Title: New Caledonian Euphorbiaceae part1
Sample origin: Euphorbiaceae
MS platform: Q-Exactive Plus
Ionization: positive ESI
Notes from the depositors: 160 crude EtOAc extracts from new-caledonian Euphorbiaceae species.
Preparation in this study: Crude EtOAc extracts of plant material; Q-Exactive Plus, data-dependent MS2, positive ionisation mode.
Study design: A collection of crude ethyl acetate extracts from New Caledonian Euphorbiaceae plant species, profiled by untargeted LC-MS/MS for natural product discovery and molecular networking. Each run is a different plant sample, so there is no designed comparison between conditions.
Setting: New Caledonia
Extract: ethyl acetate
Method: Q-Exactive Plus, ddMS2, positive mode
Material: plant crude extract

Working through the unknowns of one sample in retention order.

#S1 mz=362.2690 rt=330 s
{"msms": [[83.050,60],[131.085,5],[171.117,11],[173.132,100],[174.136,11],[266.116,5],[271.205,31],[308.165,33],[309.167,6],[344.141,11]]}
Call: Low-mass fragments fit 173.132 C13H17+, 171.117 C13H15+, 131.085 C10H11+, 83.050 C5H7O+.

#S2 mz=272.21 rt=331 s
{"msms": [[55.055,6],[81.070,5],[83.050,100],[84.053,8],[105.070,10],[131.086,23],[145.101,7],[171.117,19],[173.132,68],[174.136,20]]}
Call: Low-mass fragments fit 105.070 C8H9+.

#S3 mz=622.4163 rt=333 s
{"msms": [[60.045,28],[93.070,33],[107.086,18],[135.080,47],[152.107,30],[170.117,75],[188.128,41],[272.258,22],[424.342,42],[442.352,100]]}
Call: Low-mass fragments fit 135.080 C9H11O+, 107.086 C8H11+, 93.070 C7H9+, 60.045 C2H6NO+.

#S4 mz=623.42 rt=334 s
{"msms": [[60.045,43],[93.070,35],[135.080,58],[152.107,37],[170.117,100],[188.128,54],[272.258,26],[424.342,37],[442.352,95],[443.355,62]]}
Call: Low-mass fragments fit 135.080 C9H11O+, 93.070 C7H9+, 60.045 C2H6NO+.

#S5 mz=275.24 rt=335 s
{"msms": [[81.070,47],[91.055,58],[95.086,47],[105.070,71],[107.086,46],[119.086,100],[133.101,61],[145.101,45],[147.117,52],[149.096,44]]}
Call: No annotation.

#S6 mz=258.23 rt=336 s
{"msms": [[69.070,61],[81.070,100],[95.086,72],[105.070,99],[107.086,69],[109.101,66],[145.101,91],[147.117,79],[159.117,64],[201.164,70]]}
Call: Ion formula C19H29+; adduct and structure open. The selected precursor is its M+1 isotope peak. Estimated probability 0.96.

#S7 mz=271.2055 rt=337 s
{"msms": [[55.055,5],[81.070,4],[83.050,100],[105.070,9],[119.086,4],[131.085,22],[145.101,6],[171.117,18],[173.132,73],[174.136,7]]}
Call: Low-mass fragments fit 173.132 C13H17+, 171.117 C13H15+, 145.101 C11H13+, 131.085 C10H11+, 105.070 C8H9+, 83.050 C5H7O+, 55.055 C4H7+.

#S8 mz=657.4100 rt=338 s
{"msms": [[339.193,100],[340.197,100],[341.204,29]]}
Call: No annotation.

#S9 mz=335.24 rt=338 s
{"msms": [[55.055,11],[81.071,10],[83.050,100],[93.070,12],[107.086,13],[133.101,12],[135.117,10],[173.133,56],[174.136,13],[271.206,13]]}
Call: Tentative composition C20H32NO3+. The selected precursor is its M+1 isotope peak. Estimated probability 0.55.

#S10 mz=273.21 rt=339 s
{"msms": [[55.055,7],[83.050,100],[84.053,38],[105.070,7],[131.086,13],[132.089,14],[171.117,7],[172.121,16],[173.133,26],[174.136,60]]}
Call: Unknown.

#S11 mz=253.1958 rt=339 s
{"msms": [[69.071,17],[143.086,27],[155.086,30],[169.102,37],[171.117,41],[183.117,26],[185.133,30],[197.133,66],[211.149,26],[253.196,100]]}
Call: Low-mass fragments fit 171.117 C13H15+, 169.102 C13H13+, 155.086 C12H11+, 143.086 C11H11+.

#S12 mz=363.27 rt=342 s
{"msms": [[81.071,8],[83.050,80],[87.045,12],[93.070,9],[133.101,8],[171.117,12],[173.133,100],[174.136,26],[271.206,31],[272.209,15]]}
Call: Low-mass fragments fit 173.133 C13H17+, 171.117 C13H15+, 93.070 C7H9+, 87.045 C4H7O2+, 83.050 C5H7O+, 81.071 C6H9+.

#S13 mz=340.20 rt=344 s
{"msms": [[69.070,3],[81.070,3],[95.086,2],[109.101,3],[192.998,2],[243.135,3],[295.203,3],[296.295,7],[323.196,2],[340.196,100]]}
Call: Low-mass fragments fit 109.101 C8H13+, 95.086 C7H11+, 81.070 C6H9+, 69.070 C5H9+.

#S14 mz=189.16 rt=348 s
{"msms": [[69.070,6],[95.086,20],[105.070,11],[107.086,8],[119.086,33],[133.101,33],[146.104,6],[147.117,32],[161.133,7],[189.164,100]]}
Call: The ion at 95.086 would be the monomer if this is a proton-bound dimer. Low-mass fragments fit 95.086 C7H11+, 69.070 C5H9+.

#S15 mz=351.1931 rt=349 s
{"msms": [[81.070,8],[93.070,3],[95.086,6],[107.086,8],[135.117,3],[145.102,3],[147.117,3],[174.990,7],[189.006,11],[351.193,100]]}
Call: Low-mass fragments fit 145.102 C11H13+, 107.086 C8H11+, 95.086 C7H11+, 93.070 C7H9+, 81.070 C6H9+.

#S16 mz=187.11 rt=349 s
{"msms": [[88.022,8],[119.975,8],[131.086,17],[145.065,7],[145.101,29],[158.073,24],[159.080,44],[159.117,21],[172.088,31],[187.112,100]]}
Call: Low-mass fragments fit 159.117 C12H15+, 145.101 C11H13+, 131.086 C10H11+.

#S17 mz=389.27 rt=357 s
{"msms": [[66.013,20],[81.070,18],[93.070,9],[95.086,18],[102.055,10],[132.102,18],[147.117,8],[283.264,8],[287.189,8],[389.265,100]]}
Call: Low-mass fragments fit 102.055 C4H8NO2+, 95.086 C7H11+, 93.070 C7H9+, 81.070 C6H9+.

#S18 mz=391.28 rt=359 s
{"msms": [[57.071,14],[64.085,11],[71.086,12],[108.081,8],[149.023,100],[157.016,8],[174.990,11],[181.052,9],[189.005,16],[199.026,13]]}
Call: Low-mass fragments fit 149.023 C8H5O3+, 108.081 C7H10N+, 71.086 C5H11+, 57.071 C4H9+.

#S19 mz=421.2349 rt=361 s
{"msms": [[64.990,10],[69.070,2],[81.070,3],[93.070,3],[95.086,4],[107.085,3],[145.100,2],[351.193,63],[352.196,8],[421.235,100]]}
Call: Low-mass fragments fit 95.086 C7H11+, 81.070 C6H9+.

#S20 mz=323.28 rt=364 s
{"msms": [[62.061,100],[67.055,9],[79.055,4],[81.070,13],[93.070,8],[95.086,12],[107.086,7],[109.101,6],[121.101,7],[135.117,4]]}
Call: Low-mass fragments fit 109.101 C8H13+, 107.086 C8H11+, 95.086 C7H11+, 93.070 C7H9+, 81.070 C6H9+, 67.055 C5H7+, 62.061 C2H8NO+.

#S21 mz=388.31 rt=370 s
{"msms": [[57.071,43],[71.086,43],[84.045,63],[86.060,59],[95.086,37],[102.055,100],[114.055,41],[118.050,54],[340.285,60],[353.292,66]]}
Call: Low-mass fragments fit 118.050 C4H8NO3+, 114.055 C5H8NO2+, 102.055 C4H8NO2+, 95.086 C7H11+, 86.060 C4H8NO+, 84.045 C4H6NO+, 71.086 C5H11+, 57.071 C4H9+.

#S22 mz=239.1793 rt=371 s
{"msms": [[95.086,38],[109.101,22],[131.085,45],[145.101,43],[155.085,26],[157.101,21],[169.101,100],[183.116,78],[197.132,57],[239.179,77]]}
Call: Low-mass fragments fit 169.101 C13H13+, 157.101 C12H13+, 145.101 C11H13+, 131.085 C10H11+, 109.101 C8H13+, 95.086 C7H11+.

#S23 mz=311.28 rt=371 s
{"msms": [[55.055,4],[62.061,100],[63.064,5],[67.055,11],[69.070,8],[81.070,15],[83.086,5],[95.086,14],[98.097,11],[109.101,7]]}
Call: Low-mass fragments fit 109.101 C8H13+, 98.097 C6H12N+, 95.086 C7H11+, 81.070 C6H9+, 69.070 C5H9+, 67.055 C5H7+, 62.061 C2H8NO+.

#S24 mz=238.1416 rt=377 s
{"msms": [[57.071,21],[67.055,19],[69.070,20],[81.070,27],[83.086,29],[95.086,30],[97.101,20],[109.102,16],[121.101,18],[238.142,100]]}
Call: Low-mass fragments fit 109.102 C8H13+, 97.101 C7H13+, 95.086 C7H11+, 83.086 C6H11+, 81.070 C6H9+, 69.070 C5H9+.

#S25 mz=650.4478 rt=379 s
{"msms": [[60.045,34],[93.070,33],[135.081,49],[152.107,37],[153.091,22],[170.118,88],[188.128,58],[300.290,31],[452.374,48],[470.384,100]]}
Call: Low-mass fragments fit 170.118 C9H16NO2+, 152.107 C9H14NO+, 135.081 C9H11O+, 93.070 C7H9+.

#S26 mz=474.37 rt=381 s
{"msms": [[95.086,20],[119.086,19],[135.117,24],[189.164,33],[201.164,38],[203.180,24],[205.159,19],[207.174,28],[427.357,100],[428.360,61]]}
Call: Low-mass fragments fit 119.086 C9H11+, 95.086 C7H11+.

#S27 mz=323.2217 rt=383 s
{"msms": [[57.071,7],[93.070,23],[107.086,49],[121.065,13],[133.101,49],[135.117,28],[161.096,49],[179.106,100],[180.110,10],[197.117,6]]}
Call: Low-mass fragments fit 121.065 C8H9O+, 107.086 C8H11+, 93.070 C7H9+.

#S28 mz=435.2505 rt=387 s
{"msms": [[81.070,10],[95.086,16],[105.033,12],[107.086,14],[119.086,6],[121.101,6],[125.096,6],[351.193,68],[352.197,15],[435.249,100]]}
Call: Low-mass fragments fit 125.096 C8H13O+, 119.086 C9H11+, 107.086 C8H11+, 95.086 C7H11+, 81.070 C6H9+.

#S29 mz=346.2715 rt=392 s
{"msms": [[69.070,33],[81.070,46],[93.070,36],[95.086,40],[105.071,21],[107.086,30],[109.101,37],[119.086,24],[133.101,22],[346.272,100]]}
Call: Low-mass fragments fit 119.086 C9H11+, 109.101 C8H13+, 107.086 C8H11+, 105.071 C8H9+, 95.086 C7H11+, 93.070 C7H9+, 81.070 C6H9+, 69.070 C5H9+.

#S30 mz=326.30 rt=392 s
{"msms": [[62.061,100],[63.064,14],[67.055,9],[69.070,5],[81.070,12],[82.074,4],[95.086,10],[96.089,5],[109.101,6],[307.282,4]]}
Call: Low-mass fragments fit 109.101 C8H13+, 95.086 C7H11+, 81.070 C6H9+, 69.070 C5H9+, 67.055 C5H7+, 62.061 C2H8NO+.
